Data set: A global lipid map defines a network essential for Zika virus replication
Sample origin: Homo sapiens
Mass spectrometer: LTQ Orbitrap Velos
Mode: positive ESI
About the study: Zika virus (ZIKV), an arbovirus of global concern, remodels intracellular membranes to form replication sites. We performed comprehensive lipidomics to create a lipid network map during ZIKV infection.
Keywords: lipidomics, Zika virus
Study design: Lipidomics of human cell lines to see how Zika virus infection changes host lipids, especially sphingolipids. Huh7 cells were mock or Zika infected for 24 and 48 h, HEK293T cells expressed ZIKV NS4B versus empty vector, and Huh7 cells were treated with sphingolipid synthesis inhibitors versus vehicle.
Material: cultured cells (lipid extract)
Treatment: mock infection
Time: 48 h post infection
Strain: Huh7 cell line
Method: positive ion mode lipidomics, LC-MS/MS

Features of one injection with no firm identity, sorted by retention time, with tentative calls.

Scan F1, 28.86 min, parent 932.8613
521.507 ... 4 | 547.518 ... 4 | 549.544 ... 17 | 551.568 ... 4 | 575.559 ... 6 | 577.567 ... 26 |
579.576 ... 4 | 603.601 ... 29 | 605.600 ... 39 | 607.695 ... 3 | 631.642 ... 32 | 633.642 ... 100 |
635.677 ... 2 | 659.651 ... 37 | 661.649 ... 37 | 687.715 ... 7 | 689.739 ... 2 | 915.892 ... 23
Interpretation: Ion formula probably C59H114NO6+.

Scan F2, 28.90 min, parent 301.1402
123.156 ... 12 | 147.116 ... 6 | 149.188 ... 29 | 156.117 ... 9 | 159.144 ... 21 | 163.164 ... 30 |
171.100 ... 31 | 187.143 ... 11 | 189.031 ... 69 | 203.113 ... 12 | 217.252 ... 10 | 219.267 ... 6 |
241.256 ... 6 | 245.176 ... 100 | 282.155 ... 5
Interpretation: Ion formula probably C16H22NaO4+. This scan alone may not settle the call.

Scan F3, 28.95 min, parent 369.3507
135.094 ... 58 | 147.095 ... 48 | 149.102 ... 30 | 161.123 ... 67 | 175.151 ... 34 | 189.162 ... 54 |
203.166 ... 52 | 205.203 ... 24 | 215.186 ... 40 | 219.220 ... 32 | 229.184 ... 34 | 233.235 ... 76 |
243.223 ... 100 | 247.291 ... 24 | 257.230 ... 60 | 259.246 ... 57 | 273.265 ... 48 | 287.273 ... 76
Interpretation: Ion formula probably C27H45+. This scan alone may not settle the call. Much of the strong signal is not assigned to this ion.

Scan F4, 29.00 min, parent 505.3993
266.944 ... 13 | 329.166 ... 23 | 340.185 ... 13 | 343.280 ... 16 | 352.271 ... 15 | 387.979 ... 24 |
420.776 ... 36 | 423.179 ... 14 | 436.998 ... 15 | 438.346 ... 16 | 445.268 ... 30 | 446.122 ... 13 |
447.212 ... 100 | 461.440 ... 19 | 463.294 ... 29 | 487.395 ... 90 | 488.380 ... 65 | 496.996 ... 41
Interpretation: Ion formula probably C30H53N2O4+. Much of the strong signal is not assigned to this ion.

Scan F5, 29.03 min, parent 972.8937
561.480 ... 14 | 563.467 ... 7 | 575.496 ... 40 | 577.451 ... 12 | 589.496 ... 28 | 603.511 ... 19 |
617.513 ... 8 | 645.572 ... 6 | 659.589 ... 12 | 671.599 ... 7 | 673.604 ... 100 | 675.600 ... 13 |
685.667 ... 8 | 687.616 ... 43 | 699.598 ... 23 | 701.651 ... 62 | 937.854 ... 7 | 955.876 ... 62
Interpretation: Ion formula C62H118NO6+; adduct and structure open.

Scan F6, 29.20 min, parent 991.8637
575.582 ... 2 | 597.593 ... 28 [C40H78NaO+] | 599.556 ... 13 | 603.522 ... 3 | 625.565 ... 39 | 627.587 ... 3 |
653.616 ... 2 | 681.620 ... 3 | 687.686 ... 7 | 707.753 ... 3 | 709.668 ... 100 [C45H89O5+] | 710.704 ... 5 |
711.730 ... 2 | 715.762 ... 2 | 735.691 ... 15 | 737.689 ... 23
Interpretation: Ion formula probably C63H116NaO6+.

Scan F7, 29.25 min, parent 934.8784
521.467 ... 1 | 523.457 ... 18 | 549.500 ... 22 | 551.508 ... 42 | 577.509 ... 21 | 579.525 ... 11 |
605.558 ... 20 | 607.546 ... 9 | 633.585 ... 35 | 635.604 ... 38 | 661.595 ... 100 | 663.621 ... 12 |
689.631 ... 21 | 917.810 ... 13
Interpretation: Ion formula C59H116NO6+; adduct and structure open.

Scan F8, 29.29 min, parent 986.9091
575.518 ... 42 | 577.535 ... 12 | 601.523 ... 6 | 603.550 ... 36 | 605.577 ... 4 | 629.603 ... 1 |
631.692 ... 2 | 633.684 ... 1 | 659.622 ... 5 | 661.706 ... 8 | 685.658 ... 7 | 687.652 ... 100 [C42H87O6+] |
689.629 ... 18 [C44H83NO4+•] | 713.674 ... 22 | 715.683 ... 49 | 741.653 ... 1 | 951.934 ... 5 | 969.919 ... 46
Interpretation: Ion formula probably C63H120NO6+.
